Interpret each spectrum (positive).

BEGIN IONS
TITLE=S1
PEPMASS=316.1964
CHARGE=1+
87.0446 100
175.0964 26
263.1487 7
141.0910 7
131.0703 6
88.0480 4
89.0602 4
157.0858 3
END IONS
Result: Best ion formula, uncertain: C12H30NO8+. Confidence 0.66. Elutes at 1.2 min.
Annotated peaks: 263.1487 C12H23O6+ (loss of 2 H2O + NH3) | 141.0910 C8H13O2+ | 131.0703 C6H11O3+ | 89.0602 C4H9O2+ | 87.0446 C4H7O2+

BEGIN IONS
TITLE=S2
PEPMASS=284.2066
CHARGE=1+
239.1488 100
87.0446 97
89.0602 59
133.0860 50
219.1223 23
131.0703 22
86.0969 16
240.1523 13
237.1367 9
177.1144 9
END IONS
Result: Best ion formula, uncertain: C12H30NO6+. Confidence 0.63. Elutes at 1.3 min.
Annotated peaks: 239.1488 C10H23O6+ (loss of C2H7N) | 131.0703 C6H11O3+ | 89.0602 C4H9O2+ | 87.0446 C4H7O2+
Candidates for C12H26O6 [M+NH4]+, with the chance of each: 3,6,9,12,15-Pentaoxaheptadecan-1-ol, CCOCCOCCOCCOCCOCCO 0.18 | CCOC(COCCOCCOCCO)OCC (in silico) 0.03 | other 0.79

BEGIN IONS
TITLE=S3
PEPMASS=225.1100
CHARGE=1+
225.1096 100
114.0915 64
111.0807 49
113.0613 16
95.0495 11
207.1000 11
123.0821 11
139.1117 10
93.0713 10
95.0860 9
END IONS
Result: Best ion formula, uncertain: C10H18NaO4+. Confidence 0.85. Elutes at 1.2 min.
Annotated peaks: 225.1096 C10H18NaO4+ precursor | 207.1000 C10H16NaO3+ (loss of H2O) | 139.1117 C9H15O+ (loss of CH3NaO3) | 111.0807 C7H11O+ | 95.0860 C7H11+ | 95.0495 C6H7O+
Candidates for C10H18O4 [M+Na]+, with the chance of each: Sebacic acid, O=C(O)CCCCCCCCC(=O)O 0.12 | other 0.88

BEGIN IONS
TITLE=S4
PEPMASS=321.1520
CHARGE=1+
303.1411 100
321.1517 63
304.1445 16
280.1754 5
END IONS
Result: Precursor loses H2O to 303.1411. Candidate ion formulas, none certain: C18H25O3S+ (score 0.10, explains 55%). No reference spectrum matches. Elutes at 1.3 min.

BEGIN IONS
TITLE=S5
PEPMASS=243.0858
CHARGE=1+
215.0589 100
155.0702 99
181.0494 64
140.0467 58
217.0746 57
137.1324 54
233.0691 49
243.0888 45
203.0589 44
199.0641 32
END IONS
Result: Likely formula C11H14O6 ([M+H]+, ion C11H15O6+). Elutes at 1.2 min.

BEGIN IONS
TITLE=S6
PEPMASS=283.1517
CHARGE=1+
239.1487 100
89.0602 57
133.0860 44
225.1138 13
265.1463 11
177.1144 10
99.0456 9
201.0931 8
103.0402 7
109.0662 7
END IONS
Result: Low-mass fragments fit 89.0602 C4H9O2+. Commonly read as 89.0602 (polyethylene glycol unit), though other structures fit. Formula: undetermined. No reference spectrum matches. Elutes at 1.4 min.

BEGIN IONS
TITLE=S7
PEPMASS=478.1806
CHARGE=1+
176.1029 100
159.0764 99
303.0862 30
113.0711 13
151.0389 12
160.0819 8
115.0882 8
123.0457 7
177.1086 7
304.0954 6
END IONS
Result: Low-mass fragments fit 159.0764 C6H11N2O3+, 113.0711 C5H9N2O+. Formula: undetermined. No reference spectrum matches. Elutes at 1.3 min.

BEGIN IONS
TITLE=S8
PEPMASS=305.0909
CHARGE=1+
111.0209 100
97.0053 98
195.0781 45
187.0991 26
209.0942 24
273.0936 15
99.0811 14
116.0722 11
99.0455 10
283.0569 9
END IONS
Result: Best ion formula, uncertain: C9H23O7P2+. Confidence 0.65. Elutes at 1.3 min.
Annotated peaks: 209.0942 C8H18O4P+ (loss of CH5O3P) | 195.0781 C7H16O4P+ | 111.0209 C2H8O3P+ | 99.0811 C6H11O+ | 97.0053 CH6O3P+

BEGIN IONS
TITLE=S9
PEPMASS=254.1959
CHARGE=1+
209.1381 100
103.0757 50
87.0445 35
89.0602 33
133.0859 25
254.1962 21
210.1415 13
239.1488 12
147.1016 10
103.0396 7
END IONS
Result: Likely formula C11H24O5 ([M+NH4]+, ion C11H28NO5+). Class: Organooxygen compounds. Confidence 0.74. Elutes at 1.4 min.
Annotated peaks: 254.1962 C11H28NO5+ precursor | 209.1381 C9H21O5+ (loss of C2H7N) | 103.0757 C5H11O2+ | 103.0396 C4H7O3+ | 89.0602 C4H9O2+ | 87.0445 C4H7O2+
Candidates for C11H24O5 [M+NH4]+, with the chance of each: 1-[2-[2-(2-ethoxyethoxy)ethoxy]ethoxy]-2-methoxyethane, CCOCCOCCOCCOCCOC 0.21 | other 0.79

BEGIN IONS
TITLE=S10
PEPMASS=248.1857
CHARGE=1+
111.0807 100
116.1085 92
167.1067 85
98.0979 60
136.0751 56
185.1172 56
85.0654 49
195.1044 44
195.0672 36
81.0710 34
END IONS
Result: Best ion formula, uncertain: C12H26NO4+. Elutes at 1.3 min.

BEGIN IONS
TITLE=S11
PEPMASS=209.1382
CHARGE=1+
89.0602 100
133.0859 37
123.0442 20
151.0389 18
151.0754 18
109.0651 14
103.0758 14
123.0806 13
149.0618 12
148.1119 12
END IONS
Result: Likely formula C9H20O5 ([M+H]+, ion C9H21O5+). Confidence 0.80. Elutes at 1.2 min.
Annotated peaks: 123.0806 C8H11O+ (loss of CH10O4) | 109.0651 C7H9O+ | 103.0758 C5H11O2+ | 89.0602 C4H9O2+
Candidates for C9H20O5 [M+H]+, with the chance of each: COCCOCCOCCOCCO 0.49 | other 0.51

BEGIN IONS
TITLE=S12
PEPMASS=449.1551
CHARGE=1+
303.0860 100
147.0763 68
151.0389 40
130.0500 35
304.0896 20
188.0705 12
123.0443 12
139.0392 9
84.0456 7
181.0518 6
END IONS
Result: Likely formula C21H24N2O9 ([M+H]+, ion C21H25N2O9+). Confidence 0.88. Elutes at 1.2 min.
Annotated peaks: 303.0860 C16H15O6+ | 188.0705 C11H10NO2+ | 151.0389 C8H7O3+ | 147.0763 C5H11N2O3+ | 139.0392 C7H7O3+ | 130.0500 C5H8NO3+ | 123.0443 C7H7O2+
Candidates for C21H24N2O9 [M+H]+, with the chance of each: NC(=O)CCC(NCc1c(O)cc(O)c2c1OC(c1ccc(O)c(O)c1)C(O)C2)C(=O)O (in silico) 0.15 | other 0.85

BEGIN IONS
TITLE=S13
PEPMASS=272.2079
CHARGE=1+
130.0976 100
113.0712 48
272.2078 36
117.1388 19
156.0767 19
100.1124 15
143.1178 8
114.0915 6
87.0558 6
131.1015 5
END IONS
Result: Best ion formula, uncertain: C12H26N5O2+. Confidence 0.65. Elutes at 1.2 min.
Annotated peaks: 272.2078 C12H26N5O2+ precursor | 156.0767 C6H10N3O2+ | 143.1178 C7H15N2O+ | 130.0976 C5H12N3O+ | 117.1388 C6H17N2+ | 114.0915 C6H12NO+ | 113.0712 C5H9N2O+ | 100.1124 C6H14N+ | 87.0558 C3H7N2O+

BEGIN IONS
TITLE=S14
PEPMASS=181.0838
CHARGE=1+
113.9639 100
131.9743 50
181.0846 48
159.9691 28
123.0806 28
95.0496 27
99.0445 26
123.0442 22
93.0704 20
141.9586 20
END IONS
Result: Best ion formula, uncertain: C8H14NaO3+. This spectrum alone may not be enough to confirm it. Elutes at 1.3 min.

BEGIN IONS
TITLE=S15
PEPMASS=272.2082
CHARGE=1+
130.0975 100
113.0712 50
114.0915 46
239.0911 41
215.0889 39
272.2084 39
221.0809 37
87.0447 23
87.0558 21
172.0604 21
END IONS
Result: Low-mass fragments fit 130.0975 C5H12N3O+, 113.0712 C5H9N2O+, 87.0558 C3H7N2O+. Candidate ion formulas, none certain: C12H26N5O2+ (score 0.09, explains 53%). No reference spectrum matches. Elutes at 1.3 min.

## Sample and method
Listed for the study as a whole: Homo sapiens, environmental samples
Mass spectrometer: Orbitrap (Q-Exactive)
Preparation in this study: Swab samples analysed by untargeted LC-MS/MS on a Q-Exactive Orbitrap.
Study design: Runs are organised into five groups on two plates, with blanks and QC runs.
Sample metadata: material: swab
